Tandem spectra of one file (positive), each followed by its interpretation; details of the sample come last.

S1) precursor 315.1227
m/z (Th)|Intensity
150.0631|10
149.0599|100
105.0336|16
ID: Likely Diethylene glycol dibenzoate, O=C(OCCOCCOC(=O)c1ccccc1)c1ccccc1 (C18H18O5, [M+H]+). It comes off at 5.0 min.
Peak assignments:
105.0336 C7H5O+ benzoyl
149.0599 C9H9O2+ (C9H10O3 lost)
Chance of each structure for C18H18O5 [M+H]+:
Diethylene glycol dibenzoate, O=C(OCCOCCOC(=O)c1ccccc1)c1ccccc1, p=0.84
not listed, p=0.16

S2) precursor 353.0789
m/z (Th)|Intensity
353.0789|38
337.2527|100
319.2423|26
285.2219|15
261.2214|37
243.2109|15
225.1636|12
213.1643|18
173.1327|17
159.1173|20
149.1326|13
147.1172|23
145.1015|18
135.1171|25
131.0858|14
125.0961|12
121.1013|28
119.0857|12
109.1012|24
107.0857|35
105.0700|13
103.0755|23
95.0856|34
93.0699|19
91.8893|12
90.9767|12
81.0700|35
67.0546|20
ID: The ion is C18H18KO5+. This ion alone may not settle the call. It comes off at 5.1 min.
Peak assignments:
67.0546 C5H7+
81.0700 C6H9+
93.0699 C7H9+
95.0856 C7H11+
103.0755 C5H11O2+
105.0700 C8H9+
107.0857 C8H11+
109.1012 C8H13+
119.0857 C9H11+
121.1013 C9H13+
125.0961 C8H13O+
131.0858 C10H11+
135.1171 C10H15+
145.1015 C11H13+
147.1172 C11H15+
159.1173 C12H15+ (C6H3KO5 lost)
353.0789 C18H18KO5+ precursor

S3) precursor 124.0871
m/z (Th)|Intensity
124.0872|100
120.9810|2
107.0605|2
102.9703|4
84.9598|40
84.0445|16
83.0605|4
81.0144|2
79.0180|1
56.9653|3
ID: Best ion formula, uncertain: C6H10N3+. The call may need more than this one scan. It comes off at 5.1 min.

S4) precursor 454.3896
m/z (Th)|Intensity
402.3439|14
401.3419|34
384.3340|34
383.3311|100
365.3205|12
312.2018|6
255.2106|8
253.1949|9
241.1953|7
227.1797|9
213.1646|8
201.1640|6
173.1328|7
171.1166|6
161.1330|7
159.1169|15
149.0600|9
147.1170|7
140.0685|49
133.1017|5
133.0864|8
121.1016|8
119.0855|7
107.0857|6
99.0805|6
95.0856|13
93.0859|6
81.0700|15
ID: Likely 5beta-cholestane-3alpha,7alpha,12alpha,26-tetrol, CC(CO)CCCC(C)C1CCC2C3C(O)CC4CC(O)CCC4(C)C3CC(O)C12C or a close isomer (C27H48O4, [M+NH4]+). Likely class: Steroids and steroid derivatives. It comes off at 5.1 min.
Peak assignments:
81.0700 C6H9+
95.0856 C7H11+
99.0805 C6H11O+
107.0857 C8H11+
119.0855 C9H11+
121.1016 C9H13+
133.1017 C10H13+
147.1170 C11H15+
149.0600 C9H9O2+
159.1169 C12H15+
161.1330 C12H17+
171.1166 C13H15+
173.1328 C13H17+
201.1640 C15H21+
213.1646 C16H21+
227.1797 C17H23+
241.1953 C18H25+
365.3205 C27H41+ (H11NO4 lost)
383.3311 C27H43O+ (H9NO3 lost)
401.3419 C27H45O2+ (2 H2O + NH3 lost)
Chance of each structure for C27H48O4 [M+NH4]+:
5beta-cholestane-3alpha,7alpha,12alpha,26-tetrol, CC(CO)CCCC(C)C1CCC2C3C(O)CC4CC(O)CCC4(C)C3CC(O)C12C, p=0.19
Cholestane-3,7,12,25-tetrol, CC(CCCC(C)(C)O)C1CCC2C3C(O)CC4CC(O)CCC4(C)C3CC(O)C12C, p=0.08
5alpha-Cholestane-3alpha,7alpha,16alpha,26-tetrol, CC(CO)CCCC(C)C1C(O)CC2C3C(O)CC4CC(O)CCC4(C)C3CCC21C, p=0.03
5beta-Cholestane-3alpha,7alpha,12alpha,23-tetrol, CC(C)CC(O)CC(C)C1CCC2C3C(O)CC4CC(O)CCC4(C)C3CC(O)C12C, p=0.03
not listed, p=0.67

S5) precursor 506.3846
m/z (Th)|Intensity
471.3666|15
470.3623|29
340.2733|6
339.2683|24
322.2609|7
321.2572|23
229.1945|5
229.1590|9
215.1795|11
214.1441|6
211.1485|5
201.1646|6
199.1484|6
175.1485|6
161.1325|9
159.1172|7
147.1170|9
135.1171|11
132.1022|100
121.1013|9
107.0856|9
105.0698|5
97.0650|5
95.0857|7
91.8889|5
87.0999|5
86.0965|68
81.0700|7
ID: Likely leucinodeoxycholic acid, CC(C)CC(NC(=O)CCC(C)C1CCC2C3CCC4CC(O)CCC4(C)C3CC(O)C12C)C(=O)O or a close isomer (C30H51NO5, [M+H]+). Likely class: Steroids and steroid derivatives. It comes off at 5.1 min.
Peak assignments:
81.0700 C6H9+
86.0965 C5H12N+
95.0857 C7H11+
97.0650 C6H9O+
105.0698 C8H9+
107.0856 C8H11+
121.1013 C9H13+
132.1022 C6H14NO2+
135.1171 C10H15+
147.1170 C11H15+
159.1172 C12H15+
161.1325 C12H17+
175.1485 C13H19+
199.1484 C15H19+
201.1646 C15H21+
211.1485 C16H19+
214.1441 C11H20NO3+
215.1795 C16H23+
229.1590 C16H21O+
229.1945 C17H25+
470.3623 C30H48NO3+ (2 H2O lost)
Chance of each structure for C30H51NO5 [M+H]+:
leucinodeoxycholic acid, CC(C)CC(NC(=O)CCC(C)C1CCC2C3CCC4CC(O)CCC4(C)C3CC(O)C12C)C(=O)O, p=0.73
Ile-DCA, CCC(C)C(NC(=O)CCC(C)C1CCC2C3CCC4CC(O)CCC4(C)C3CC(O)C12C)C(=O)O, p=0.03
not listed, p=0.24

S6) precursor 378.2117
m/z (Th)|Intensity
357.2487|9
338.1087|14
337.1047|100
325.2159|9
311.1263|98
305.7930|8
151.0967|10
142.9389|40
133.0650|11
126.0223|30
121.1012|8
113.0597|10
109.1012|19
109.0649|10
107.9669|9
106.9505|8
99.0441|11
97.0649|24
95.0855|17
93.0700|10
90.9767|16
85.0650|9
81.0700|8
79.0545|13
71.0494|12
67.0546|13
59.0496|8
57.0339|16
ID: Best ion formula, uncertain: C17H32NO8+. This scan alone may not settle the call. Much of the strong signal is not assigned to this ion. It comes off at 5.1 min.

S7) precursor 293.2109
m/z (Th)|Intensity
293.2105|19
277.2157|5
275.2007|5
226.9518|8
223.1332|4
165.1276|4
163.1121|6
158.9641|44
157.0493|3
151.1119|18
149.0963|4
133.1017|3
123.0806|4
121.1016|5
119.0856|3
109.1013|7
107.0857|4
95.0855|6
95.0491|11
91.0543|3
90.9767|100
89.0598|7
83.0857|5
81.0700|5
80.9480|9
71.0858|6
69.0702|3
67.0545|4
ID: The ion is C18H29O3+. Much of the strong signal is not assigned to this ion. It comes off at 5.2 min.

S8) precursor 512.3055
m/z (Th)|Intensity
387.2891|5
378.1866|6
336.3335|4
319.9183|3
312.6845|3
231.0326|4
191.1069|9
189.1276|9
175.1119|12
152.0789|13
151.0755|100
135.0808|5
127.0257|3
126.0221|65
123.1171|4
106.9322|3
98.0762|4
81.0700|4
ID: C27H46NO6S+; most likely C27H45NO6S as [M+H]+. No structure assigned. It comes off at 5.2 min.
Peak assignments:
81.0700 C6H9+
123.1171 C9H15+
126.0221 C2H8NO3S+
135.0808 C9H11O+
151.0755 C9H11O2+
175.1119 C12H15O+
189.1276 C13H17O+
191.1069 C12H15O2+
387.2891 C25H39O3+ (C2H7NO3S lost)
Chance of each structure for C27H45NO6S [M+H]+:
Cc1c(O)cc2c(c1C)OC(C)(CCCC(C)CCCC(C)CCC(=O)NCCS(=O)(=O)O)CC2 (in silico), p=0.17
not listed, p=0.83
